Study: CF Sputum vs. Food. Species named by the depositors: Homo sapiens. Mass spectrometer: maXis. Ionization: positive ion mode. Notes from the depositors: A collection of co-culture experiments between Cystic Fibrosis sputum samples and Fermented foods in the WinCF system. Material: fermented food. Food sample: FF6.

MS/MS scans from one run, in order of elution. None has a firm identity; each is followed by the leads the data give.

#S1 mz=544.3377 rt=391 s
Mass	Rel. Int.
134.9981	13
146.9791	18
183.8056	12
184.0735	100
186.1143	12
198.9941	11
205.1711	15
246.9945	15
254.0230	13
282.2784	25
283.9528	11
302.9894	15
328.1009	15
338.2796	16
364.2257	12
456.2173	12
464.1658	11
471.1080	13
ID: The ion is C28H51NO7P+. This scan alone may not settle the call.

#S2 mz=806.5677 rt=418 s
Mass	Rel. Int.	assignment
104.1097	6
125.0038	5
184.0733	100
185.0766	12
224.0159	5
327.2917	5
438.1977	5
489.2940	5
496.3369	6
505.3659	5	C27H54O6P+
522.3582	5	C26H53NO7P+
544.3260	5
551.4994	5
573.1249	5
603.5231	11
605.5538	5
674.3104	5
803.6648	8
ID: Probably PC 38:6, C46H80NO8P, as [M+H]+. Estimated probability 0.79.

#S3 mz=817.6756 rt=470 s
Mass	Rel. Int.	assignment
104.1080	10	C5H14NO+
125.0003	5	C2H6O4P+
138.0502	6
184.0733	100
185.0770	8
204.1274	5
252.2730	6
264.2681	10	C18H34N+
265.2703	6
282.2922	6
307.2253	5
473.4795	8
523.0992	5
605.5980	8	C39H77N2O2+
616.6072	9
633.5859	13
815.5199	6
817.6721	12	precursor
ID: Tentative composition C46H94N2O7P+. This scan alone may not settle the call. Estimated probability 0.57.

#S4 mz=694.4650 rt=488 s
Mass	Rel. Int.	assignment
45.9339	7
86.0960	7	C5H12N+
177.1101	7
184.0731	100
289.1823	6
322.1514	7
325.2199	6
365.2403	7
373.3571	7
378.3438	7
379.2800	7
391.7614	6
443.2428	6	C19H40O9P+
550.4903	9
552.5314	11
597.4669	7
692.5638	7
694.4719	11	precursor
ID: Tentative composition C35H69NO10P+. Estimated probability 0.83.
Possible structures for C35H69NO10P [M]+ (probability): CCCCCCCCCCCC(=O)OC1C(COP(=O)(O)OCC[N+](C)(C)C)OC(OC)C1OC(=O)CCCCCCCCCCC (0.14); something else (0.86)

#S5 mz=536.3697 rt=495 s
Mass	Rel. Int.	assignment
88.0771	6
95.0820	8
169.0870	9	C9H13O3+
197.0778	6
252.2701	21	C17H34N+
253.2706	5
264.2691	100	C18H34N+
265.2692	15
270.2782	32	C17H36NO+
270.3231	9
271.2881	9
282.2798	23	C18H36NO+
291.1985	8
395.3534	16	C25H47O3+
396.3461	8	C24H46NO3+
458.3765	6	C26H53NO3P+ (CH2O4 lost)
494.4069	5
520.5031	6
ID: Tentative composition C27H55NO7P+. This scan alone may not settle the call. Estimated probability 0.73.

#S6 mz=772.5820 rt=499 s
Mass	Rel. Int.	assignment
104.1059	7
120.9661	4
184.0727	100
184.1034	7
185.0794	10
264.2748	6
459.2617	4
494.5656	6	C34H72N+
559.4763	6
591.5314	5
603.5347	7	C39H71O4+
628.5295	10	C40H70NO4+
629.5434	11
630.5459	5
631.5679	4	C41H75O4+
633.5831	14	C41H77O4+
709.5267	6
711.4978	5
ID: Tentative composition C43H83NO8P+. Estimated probability 0.75.

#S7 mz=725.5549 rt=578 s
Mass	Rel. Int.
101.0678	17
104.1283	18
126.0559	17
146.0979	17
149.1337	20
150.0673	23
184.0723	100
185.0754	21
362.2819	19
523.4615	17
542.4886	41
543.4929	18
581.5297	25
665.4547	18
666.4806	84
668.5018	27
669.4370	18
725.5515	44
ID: Precursor loses C3H9N to 666.4806. Low-mass fragments fit 126.0559 C6H8NO2+. Formula: undetermined. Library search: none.

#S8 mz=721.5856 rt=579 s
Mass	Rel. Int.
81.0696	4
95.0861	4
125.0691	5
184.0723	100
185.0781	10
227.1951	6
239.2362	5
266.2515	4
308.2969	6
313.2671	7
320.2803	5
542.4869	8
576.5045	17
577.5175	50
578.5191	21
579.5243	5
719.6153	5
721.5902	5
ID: Tentative composition C39H82N2O7P+.

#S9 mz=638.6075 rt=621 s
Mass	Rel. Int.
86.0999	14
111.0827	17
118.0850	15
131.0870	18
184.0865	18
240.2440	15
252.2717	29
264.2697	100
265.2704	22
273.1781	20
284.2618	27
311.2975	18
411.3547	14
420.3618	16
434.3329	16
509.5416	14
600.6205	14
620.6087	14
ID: A weak lead: Cer 40:1;O3, C40H79NO4, [M+H]+. Some main peaks are unassigned, so the spectrum may be mixed.

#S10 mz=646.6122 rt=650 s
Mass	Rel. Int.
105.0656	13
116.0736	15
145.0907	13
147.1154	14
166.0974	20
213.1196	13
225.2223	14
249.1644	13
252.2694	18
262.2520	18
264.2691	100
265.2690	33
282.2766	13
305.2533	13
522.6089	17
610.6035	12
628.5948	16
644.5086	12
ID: Probably Cer 42:3;O2, C42H79NO3, as [M+H]+.

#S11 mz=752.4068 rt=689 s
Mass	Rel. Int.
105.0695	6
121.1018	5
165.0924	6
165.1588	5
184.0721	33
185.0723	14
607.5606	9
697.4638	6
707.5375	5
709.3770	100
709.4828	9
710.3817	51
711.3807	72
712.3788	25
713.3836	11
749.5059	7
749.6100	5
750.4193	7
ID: Low-mass fragments fit 121.1018 C9H13+, 105.0695 C8H9+. Formula: undetermined. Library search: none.

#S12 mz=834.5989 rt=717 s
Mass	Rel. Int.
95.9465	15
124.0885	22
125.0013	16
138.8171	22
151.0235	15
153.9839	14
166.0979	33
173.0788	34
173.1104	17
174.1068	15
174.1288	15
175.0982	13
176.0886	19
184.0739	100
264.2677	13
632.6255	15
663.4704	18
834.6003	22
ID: Tentative composition C48H85NO8P+.

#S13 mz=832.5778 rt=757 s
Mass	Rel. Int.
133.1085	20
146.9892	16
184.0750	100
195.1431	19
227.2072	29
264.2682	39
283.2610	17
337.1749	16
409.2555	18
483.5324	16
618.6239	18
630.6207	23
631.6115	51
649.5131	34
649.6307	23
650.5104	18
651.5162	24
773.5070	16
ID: Tentative composition C46H84NNaO8P+. This ion alone may not settle the call.

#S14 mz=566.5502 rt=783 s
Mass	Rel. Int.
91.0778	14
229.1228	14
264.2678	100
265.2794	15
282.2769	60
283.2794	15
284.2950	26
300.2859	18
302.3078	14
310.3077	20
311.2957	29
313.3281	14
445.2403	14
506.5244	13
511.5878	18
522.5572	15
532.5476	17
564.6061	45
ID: Ion C36H72NO3+, likely [M+H]+ of C36H71NO3; structure open.
